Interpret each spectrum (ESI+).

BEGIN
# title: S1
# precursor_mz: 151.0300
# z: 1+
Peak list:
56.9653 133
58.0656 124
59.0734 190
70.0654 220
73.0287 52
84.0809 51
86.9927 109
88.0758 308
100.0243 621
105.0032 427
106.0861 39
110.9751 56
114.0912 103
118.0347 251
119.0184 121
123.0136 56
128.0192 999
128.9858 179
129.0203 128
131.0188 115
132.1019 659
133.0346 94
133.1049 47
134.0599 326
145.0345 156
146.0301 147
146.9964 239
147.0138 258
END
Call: Low-mass fragments fit 73.0287 C3H5O2+. No confident formula. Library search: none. Retention time: 15 s.

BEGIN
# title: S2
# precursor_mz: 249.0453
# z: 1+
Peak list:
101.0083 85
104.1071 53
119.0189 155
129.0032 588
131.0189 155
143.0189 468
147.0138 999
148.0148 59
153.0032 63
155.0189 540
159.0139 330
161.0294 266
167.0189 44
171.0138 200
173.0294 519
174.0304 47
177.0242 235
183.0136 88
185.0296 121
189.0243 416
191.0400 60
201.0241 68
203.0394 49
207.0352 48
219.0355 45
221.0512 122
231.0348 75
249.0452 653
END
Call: Neutral losses: CO to 221.0512, C2H4O2 to 189.0243, CH2O2 + H2O to 185.0296. No confident formula. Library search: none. Retention time: 16 s.

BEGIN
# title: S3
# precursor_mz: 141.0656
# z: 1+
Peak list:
74.0966 54
81.0448 270 = C4H5N2+ (loss of C2H4O2)
95.0603 297 = C5H7N2+ (loss of CH2O2)
96.0683 49
119.0189 32
123.0552 999 = C6H7N2O+ (loss of H2O)
124.0588 40
141.0657 922 = C6H9N2O2+ precursor
END
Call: Tentatively imidazole propionate, O=C(O)CCc1c[nH]cn1 (C6H8N2O2, [M+H]+). Class: Azoles. Estimated probability 0.53. Retention time: 16 s.
Chance of each structure for C6H8N2O2 [M+H]+: imidazole propionate, O=C(O)CCc1c[nH]cn1, p=53%; 2-(1,2-dihydropyrazin-2-yl)acetic acid, O=C(O)CC1C=NC=CN1, p=5%; not listed, p=42%

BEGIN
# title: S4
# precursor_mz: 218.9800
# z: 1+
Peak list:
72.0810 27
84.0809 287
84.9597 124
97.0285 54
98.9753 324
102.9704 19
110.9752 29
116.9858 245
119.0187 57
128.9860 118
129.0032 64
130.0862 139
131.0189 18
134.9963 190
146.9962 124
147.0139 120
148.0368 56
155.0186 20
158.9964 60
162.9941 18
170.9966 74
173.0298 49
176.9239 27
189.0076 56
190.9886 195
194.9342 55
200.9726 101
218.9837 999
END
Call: No confident formula. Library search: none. Retention time: 14 s.

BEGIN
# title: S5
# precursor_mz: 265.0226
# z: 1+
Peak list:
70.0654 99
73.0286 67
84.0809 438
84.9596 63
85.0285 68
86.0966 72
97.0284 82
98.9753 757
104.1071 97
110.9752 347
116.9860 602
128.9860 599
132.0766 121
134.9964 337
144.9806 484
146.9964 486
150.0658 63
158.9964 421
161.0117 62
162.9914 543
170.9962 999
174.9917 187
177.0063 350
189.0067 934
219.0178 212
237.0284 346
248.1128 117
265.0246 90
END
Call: Probably not a sample metabolite as such: calcium adduct ion, CaC7H13O8+. Estimated probability 0.97. Retention time: 19 s.

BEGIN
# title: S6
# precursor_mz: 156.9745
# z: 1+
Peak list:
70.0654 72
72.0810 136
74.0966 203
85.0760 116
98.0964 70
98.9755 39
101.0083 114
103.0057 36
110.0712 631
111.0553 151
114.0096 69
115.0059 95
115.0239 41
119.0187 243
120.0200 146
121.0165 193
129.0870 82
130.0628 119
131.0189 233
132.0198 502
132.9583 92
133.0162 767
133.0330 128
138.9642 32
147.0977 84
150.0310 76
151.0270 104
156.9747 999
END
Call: No confident formula. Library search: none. Retention time: 14 s.

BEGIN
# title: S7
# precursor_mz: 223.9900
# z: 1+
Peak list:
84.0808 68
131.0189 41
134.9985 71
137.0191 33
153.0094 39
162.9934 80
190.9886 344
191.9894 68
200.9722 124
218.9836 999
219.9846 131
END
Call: Likely metal adduct ion. Estimated probability 0.58. Retention time: 14 s.

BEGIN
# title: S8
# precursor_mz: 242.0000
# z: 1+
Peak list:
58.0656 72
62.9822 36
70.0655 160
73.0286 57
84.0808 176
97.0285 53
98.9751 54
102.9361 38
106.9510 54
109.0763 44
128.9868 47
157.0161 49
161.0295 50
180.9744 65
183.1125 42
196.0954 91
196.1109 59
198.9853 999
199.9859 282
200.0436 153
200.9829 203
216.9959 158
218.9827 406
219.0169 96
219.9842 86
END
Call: Likely inorganic or metal-containing ion. Estimated probability 0.80. Retention time: 15 s.

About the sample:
Source: Homo sapiens
Acquired on: Q Exactive
Preparation in this study: Stool extracted with ethanol-water (9:1); reverse-phase C18 LC-MS/MS on a Q Exactive, positive electrospray mode, 5 uL injection.
Method: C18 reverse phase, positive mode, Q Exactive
Extract: ethanol-water (9:1)
Treatment: sleep restriction/sleep loss
Time: visit 2
Material: stool
Data set: ONR Primary - Stool
